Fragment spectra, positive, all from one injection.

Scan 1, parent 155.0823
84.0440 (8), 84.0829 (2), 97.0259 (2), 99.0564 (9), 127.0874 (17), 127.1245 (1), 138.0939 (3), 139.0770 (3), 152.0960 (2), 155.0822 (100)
Likely formula C7H10N2O2 ([M+H]+, ion C7H11N2O2+). This scan alone may not settle the call. Retention 1.0 min.
Candidates for C7H10N2O2 [M+H]+, with the chance of each: Cyclo-prolylglycine, O=C1NCC(=O)N2CCCC12 (0.20) | something else (0.80)
Peak formulas, by exact mass: m/z 84.0440 C4H6NO+ | m/z 99.0564 C4H7N2O+ | m/z 127.0874 C6H11N2O+ | m/z 155.0822 C7H11N2O2+ (precursor)

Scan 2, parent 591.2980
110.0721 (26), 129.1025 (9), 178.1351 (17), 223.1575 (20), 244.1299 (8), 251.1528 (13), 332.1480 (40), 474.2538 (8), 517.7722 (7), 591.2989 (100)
No annotation. Retention 1.0 min.

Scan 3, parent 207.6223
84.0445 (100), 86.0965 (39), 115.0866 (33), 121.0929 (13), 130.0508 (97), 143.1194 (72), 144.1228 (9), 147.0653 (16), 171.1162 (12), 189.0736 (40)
Unassigned. Retention 1.1 min.

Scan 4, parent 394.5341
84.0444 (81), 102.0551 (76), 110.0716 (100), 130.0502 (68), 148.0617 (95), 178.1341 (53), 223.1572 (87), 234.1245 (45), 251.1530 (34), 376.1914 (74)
Small ions: 102.0551 C4H8NO2+, 84.0444 C4H6NO+. Retention 1.1 min.

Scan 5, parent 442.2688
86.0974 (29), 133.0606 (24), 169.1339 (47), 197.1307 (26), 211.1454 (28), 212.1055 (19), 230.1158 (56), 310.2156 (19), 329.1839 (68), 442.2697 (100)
Likely formula C20H35N5O6 ([M+H]+, ion C20H36N5O6+). Retention 1.1 min.
Peak formulas, by exact mass: m/z 86.0974 C5H12N+ | m/z 133.0606 C4H9N2O3+ | m/z 169.1339 C9H17N2O+ | m/z 197.1307 C15H17+ | m/z 212.1055 C14H14NO+ | m/z 230.1158 C14H16NO2+ | m/z 442.2697 C20H36N5O6+ (precursor)

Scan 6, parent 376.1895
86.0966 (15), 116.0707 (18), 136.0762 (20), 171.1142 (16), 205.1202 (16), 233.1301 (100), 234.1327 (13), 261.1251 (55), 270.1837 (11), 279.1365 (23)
[M+H]+ of C19H25N3O5; probably Pro-Tyr-Pro, O=C(NC(Cc1ccc(O)cc1)C(=O)N1CCCC1C(=O)O)C1CCCN1 or a near isomer. Retention 1.1 min.
Candidates for C19H25N3O5 [M+H]+, with the chance of each: Pro-Tyr-Pro, O=C(NC(Cc1ccc(O)cc1)C(=O)N1CCCC1C(=O)O)C1CCCN1 (0.71) | something else (0.29)
Peak formulas, by exact mass: m/z 86.0966 C5H12N+ | m/z 116.0707 C5H10NO2+ | m/z 136.0762 C8H10NO+ | m/z 270.1837 C18H24NO+

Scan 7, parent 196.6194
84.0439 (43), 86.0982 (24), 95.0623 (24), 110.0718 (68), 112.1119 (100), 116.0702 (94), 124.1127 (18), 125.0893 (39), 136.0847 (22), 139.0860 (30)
No annotation. Retention 1.1 min.

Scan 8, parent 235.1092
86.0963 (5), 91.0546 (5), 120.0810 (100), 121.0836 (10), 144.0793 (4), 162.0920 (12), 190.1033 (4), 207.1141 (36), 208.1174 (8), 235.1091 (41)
[M+H]+ of C12H14N2O3; a weak lead is CYCLO(-PHE-SER), O=C1NC(Cc2ccccc2)C(=O)NC1CO or something close to it. Likely class: Carboxylic acids and derivatives. Retention 1.1 min.
Candidates for C12H14N2O3 [M+H]+, with the chance of each: CYCLO(-PHE-SER), O=C1NC(Cc2ccccc2)C(=O)NC1CO (0.64) | something else (0.36)
Peak formulas, by exact mass: m/z 91.0546 C7H7+ | m/z 120.0810 C8H10N+ | m/z 144.0793 C10H10N+ | m/z 162.0920 C10H12NO+ | m/z 207.1141 C11H15N2O2+ | m/z 235.1091 C12H15N2O3+ (precursor)

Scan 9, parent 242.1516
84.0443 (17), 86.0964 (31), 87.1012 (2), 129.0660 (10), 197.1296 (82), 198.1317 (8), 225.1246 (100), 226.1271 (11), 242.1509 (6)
[M+H]+ of C11H19N3O3; a weak lead is CC(C)CC1NC(=O)C(CCC(N)=O)NC1=O or something close to it. Likely class: Carboxylic acids and derivatives. Retention 1.1 min.
Candidates for C11H19N3O3 [M+H]+, with the chance of each: CC(C)CC1NC(=O)C(CCC(N)=O)NC1=O (0.63) | 3-(5-butan-2-yl-3,6-dioxopiperazin-2-yl)propanamide, CCC(C)C1NC(=O)C(CCC(N)=O)NC1=O (in silico) (0.03) | something else (0.34)
Peak formulas, by exact mass: m/z 84.0443 C4H6NO+ | m/z 86.0964 C5H12N+ | m/z 129.0660 C5H9N2O2+ | m/z 197.1296 C10H17N2O2+ | m/z 225.1246 C11H17N2O3+ | m/z 242.1509 C11H20N3O3+ (precursor)

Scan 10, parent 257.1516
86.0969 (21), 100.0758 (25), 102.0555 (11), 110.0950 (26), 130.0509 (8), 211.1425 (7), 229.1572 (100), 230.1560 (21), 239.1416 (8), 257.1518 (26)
Best ion formula, uncertain: C12H21N2O4+. Retention 1.2 min.

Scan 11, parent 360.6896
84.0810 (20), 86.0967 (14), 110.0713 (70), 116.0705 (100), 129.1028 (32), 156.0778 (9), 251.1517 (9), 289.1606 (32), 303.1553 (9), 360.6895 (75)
Small ions: 116.0705 C5H10NO2+, 86.0967 C5H12N+, 84.0810 C5H10N+. Retention 1.2 min.

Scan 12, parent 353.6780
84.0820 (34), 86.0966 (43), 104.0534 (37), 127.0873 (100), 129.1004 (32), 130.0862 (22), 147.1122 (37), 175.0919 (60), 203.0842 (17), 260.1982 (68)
Small ions: 86.0966 C5H12N+, 84.0820 C5H10N+. Retention 1.2 min.

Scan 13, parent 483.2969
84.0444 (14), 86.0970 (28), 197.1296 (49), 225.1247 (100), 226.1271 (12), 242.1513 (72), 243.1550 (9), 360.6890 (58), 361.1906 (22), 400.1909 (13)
Possibly a dimer of the ion at 242.1513. Small ions: 86.0970 C5H12N+, 84.0444 C4H6NO+. Retention 1.2 min.

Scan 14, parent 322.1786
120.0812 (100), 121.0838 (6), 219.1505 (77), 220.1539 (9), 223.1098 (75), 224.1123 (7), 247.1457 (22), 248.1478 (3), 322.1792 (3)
[M+H]+ of C16H23N3O4; probably Val-Phe-Gly, CC(C)C(N)C(=O)NC(Cc1ccccc1)C(=O)NCC(=O)O or a near isomer. Likely class: Polypeptides. Retention 1.2 min.
Candidates for C16H23N3O4 [M+H]+, with the chance of each: Val-Phe-Gly, CC(C)C(N)C(=O)NC(Cc1ccccc1)C(=O)NCC(=O)O (0.79) | something else (0.21)
Peak formulas, by exact mass: m/z 120.0812 C8H10N+ | m/z 219.1505 C13H19N2O+ | m/z 247.1457 C14H19N2O2+

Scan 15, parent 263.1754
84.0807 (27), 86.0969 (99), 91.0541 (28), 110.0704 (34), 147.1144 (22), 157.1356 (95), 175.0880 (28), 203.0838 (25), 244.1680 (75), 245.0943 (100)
Small ions: 86.0969 C5H12N+, 84.0807 C5H10N+. Retention 1.2 min.

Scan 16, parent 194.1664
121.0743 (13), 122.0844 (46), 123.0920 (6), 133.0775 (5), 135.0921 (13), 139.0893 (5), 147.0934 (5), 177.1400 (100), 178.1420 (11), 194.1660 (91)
Likely formula C11H19N3 ([M+H]+, ion C11H20N3+). Likely class: Diazines. Retention 1.2 min.
Peak formulas, by exact mass: m/z 121.0743 C7H9N2+ | m/z 123.0920 C7H11N2+ | m/z 135.0921 C8H11N2+ | m/z 177.1400 C11H17N2+ | m/z 194.1660 C11H20N3+ (precursor)

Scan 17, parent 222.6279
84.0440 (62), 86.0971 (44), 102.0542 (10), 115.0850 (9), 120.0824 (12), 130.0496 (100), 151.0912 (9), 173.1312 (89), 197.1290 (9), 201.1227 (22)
Not annotated. Retention 1.2 min.

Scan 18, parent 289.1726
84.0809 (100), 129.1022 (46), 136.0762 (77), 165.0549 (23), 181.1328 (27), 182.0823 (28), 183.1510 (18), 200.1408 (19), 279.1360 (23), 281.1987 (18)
Small ions: 84.0809 C5H10N+. Retention 1.3 min.

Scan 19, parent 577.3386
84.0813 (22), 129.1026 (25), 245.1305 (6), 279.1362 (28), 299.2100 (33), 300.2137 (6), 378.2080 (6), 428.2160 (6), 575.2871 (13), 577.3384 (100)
Likely formula C28H44N6O7 ([M+H]+, ion C28H45N6O7+). Retention 1.3 min.
Peak formulas, by exact mass: m/z 84.0813 C5H10N+ | m/z 129.1026 C6H13N2O+ | m/z 245.1305 C19H17+ | m/z 577.3384 C28H45N6O7+ (precursor)

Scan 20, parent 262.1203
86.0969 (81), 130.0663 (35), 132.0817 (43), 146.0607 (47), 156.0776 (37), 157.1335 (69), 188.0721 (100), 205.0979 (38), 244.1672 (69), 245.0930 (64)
Composition C13H16N3O3+; not identified further. Likely class: Carboxylic acids and derivatives. Retention 1.3 min.
Peak formulas, by exact mass: m/z 86.0969 C5H12N+ | m/z 130.0663 C9H8N+ | m/z 132.0817 C9H10N+ | m/z 146.0607 C9H8NO+ | m/z 205.0979 C11H13N2O2+ | m/z 245.0930 C13H13N2O3+

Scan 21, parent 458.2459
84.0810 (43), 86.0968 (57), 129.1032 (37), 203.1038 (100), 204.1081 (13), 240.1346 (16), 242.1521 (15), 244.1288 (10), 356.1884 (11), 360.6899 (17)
Small ions: 129.1032 C6H13N2O+, 86.0968 C5H12N+, 84.0810 C5H10N+. Retention 1.3 min.

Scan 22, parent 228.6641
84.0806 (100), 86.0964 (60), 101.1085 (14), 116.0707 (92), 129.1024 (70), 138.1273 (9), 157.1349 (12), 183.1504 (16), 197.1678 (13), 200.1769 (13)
No confident match or formula. Retention 1.3 min.

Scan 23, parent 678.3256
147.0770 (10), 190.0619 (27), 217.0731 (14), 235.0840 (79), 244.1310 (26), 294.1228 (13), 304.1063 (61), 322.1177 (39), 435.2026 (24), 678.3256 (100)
Best ion formula, uncertain: C29H44N9O10+. Retention 1.4 min.
Peak formulas, by exact mass: m/z 147.0770 C5H11N2O3+ | m/z 678.3256 C29H44N9O10+ (precursor)

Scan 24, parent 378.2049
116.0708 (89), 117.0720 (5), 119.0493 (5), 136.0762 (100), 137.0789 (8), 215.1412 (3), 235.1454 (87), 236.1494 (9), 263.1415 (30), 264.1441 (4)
[M+H]+ of C19H27N3O5; a weak lead is Tyr-Val-Pro, CC(C)C(NC(=O)C(N)Cc1ccc(O)cc1)C(=O)N1CCCC1C(=O)O or something close to it. Likely class: Carboxylic acids and derivatives. Retention 1.4 min.
Candidates for C19H27N3O5 [M+H]+, with the chance of each: Val-Tyr-Pro, CC(C)C(N)C(=O)NC(Cc1ccc(O)cc1)C(=O)N1CCCC1C(=O)O (0.27) | Tyr-Val-Pro, CC(C)C(NC(=O)C(N)Cc1ccc(O)cc1)C(=O)N1CCCC1C(=O)O (0.20) | something else (0.53)
Peak formulas, by exact mass: m/z 116.0708 C5H10NO2+ | m/z 119.0493 C8H7O+ | m/z 136.0762 C8H10NO+

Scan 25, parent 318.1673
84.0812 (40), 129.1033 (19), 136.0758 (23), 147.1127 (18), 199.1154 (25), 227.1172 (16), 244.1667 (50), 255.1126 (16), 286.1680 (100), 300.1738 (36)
Best ion formula, uncertain: C13H24N3O6+. The call may need more than this one scan. Retention 1.4 min.

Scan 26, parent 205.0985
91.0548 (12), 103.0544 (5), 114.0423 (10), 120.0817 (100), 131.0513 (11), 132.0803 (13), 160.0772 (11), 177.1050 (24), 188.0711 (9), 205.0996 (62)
Losses from the precursor: CH3NO to 160.0772. Ranked ion formulas (unconfirmed): C11H13N2O2+ 0.77. The first would be C11H12N2O2 as [M+H]+. If C11H13N2O2+: fragments: 188.0711 C11H10NO2+, 132.0803 C9H10N+, 120.0817 C8H10N+, 103.0544 C8H7+, 91.0548 C7H7+. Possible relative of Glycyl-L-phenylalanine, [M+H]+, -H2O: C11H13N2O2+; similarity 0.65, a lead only. Retention 1.4 min.

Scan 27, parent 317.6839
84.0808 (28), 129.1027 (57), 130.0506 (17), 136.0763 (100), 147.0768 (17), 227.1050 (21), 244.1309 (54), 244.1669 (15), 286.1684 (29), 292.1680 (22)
Small ions: 84.0808 C5H10N+. Retention 1.4 min.

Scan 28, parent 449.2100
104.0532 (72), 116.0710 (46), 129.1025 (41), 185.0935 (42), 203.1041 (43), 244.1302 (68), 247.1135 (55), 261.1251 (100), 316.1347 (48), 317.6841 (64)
Best ion formula, uncertain: C18H33N4O7S+. This scan alone may not settle the call. Retention 1.5 min.
Candidates for C18H32N4O7S [M+H]+, with the chance of each: CSCCC(NC(=O)C(NC(=O)C(N)C(C)O)C(C)O)C(=O)N1CCCC1C(=O)O (0.21) | something else (0.79)
Peak formulas, by exact mass: m/z 104.0532 C4H10NS+ | m/z 116.0710 C5H10NO2+ | m/z 129.1025 C6H13N2O+ | m/z 247.1135 C15H19OS+ | m/z 261.1251 C11H21N2O3S+

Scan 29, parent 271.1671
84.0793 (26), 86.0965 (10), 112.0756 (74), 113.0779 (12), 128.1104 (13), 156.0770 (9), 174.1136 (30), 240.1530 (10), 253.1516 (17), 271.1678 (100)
Small ions: 86.0965 C5H12N+, 84.0793 C5H10N+. Ranked ion formulas (unconfirmed): C13H23N2O4+ 0.30. Retention 1.5 min.

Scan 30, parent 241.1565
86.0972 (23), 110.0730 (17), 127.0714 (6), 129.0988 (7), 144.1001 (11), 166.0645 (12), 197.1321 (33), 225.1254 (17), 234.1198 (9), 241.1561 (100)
Best ion formula, uncertain: C12H21N2O3+. This scan alone may not settle the call. Retention 1.5 min.

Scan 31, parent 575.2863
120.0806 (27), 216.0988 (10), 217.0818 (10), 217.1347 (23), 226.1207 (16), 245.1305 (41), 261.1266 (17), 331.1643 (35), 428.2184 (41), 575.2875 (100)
[M+H]+ of C27H38N6O8; a weak lead is NC(=O)CCC(NC(=O)C1CCCN1C(=O)C1CCCN1C(=O)C(N)Cc1ccccc1)C(=O)NC(CO)C(=O)O or something close to it. Likely class: Polypeptides. This scan alone may not settle the call. Retention 1.5 min.
Candidates for C27H38N6O8 [M+H]+, with the chance of each: NC(=O)CCC(NC(=O)C1CCCN1C(=O)C1CCCN1C(=O)C(N)Cc1ccccc1)C(=O)NC(CO)C(=O)O (0.64) | something else (0.36)
Peak formulas, by exact mass: m/z 120.0806 C8H10N+ | m/z 217.1347 C13H17N2O+ | m/z 245.1305 C19H17+ | m/z 261.1266 C19H17O+ | m/z 331.1643 C18H23N2O4+ | m/z 428.2184 C23H30N3O5+ | m/z 575.2875 C27H39N6O8+ (precursor)

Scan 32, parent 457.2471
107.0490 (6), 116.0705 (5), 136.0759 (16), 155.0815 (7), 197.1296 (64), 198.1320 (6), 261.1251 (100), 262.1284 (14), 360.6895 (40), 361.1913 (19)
[M+H]+ of C24H32N4O5; a weak lead is Mabetailiamide, CC(C)C1NC(=O)C2CCCN2C(=O)C(Cc2ccc(O)cc2)NC(=O)C2CCCN2C1=O or something close to it. Likely class: Carboxylic acids and derivatives. Retention 1.6 min.
Candidates for C24H32N4O5 [M+H]+, with the chance of each: Mabetailiamide, CC(C)C1NC(=O)C2CCCN2C(=O)C(Cc2ccc(O)cc2)NC(=O)C2CCCN2C1=O (0.55) | something else (0.45)
Peak formulas, by exact mass: m/z 107.0490 C7H7O+ | m/z 116.0705 C5H10NO2+ | m/z 136.0759 C8H10NO+ | m/z 155.0815 C7H11N2O2+ | m/z 197.1296 C10H17N2O2+ | m/z 361.1913 C23H25N2O2+

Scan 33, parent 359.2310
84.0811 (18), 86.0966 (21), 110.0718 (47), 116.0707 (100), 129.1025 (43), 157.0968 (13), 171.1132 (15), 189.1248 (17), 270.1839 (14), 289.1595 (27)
Best ion formula, uncertain: C16H31N4O5+. The call may need more than this one scan. Retention 1.6 min.
Peak formulas, by exact mass: m/z 84.0811 C5H10N+ | m/z 86.0966 C5H12N+ | m/z 110.0718 C5H8N3+ | m/z 116.0707 C5H10NO2+ | m/z 129.1025 C6H13N2O+ | m/z 157.0968 C7H13N2O2+ | m/z 171.1132 C8H15N2O2+

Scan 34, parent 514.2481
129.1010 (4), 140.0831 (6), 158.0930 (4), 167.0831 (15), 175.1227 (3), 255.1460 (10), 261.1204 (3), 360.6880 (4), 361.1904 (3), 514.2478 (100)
Likely formula C21H35N7O6S ([M+H]+, ion C21H36N7O6S+). Retention 1.6 min.
Candidates for C21H35N7O6S [M+H]+, with the chance of each: CSCCC(NC(=O)C1CCC(=O)N1)C(=O)N1CCCC1C(=O)NC(CCCNC(=N)N)C(=O)O (in silico) (0.10) | something else (0.90)
Peak formulas, by exact mass: m/z 129.1010 C6H13N2O+ | m/z 158.0930 C6H12N3O2+ | m/z 175.1227 C11H15N2+ | m/z 514.2478 C21H36N7O6S+ (precursor)

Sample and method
Study organism: Escherichia coli
MS platform: maXis 4G
Preparation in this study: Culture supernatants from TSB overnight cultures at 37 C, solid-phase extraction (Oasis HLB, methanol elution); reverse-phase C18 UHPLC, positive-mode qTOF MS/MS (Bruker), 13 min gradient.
Medium: tryptic soy broth
Material: culture supernatant
Extract: solid-phase extraction, methanol eluate
Dataset: AMG Bloom Attack
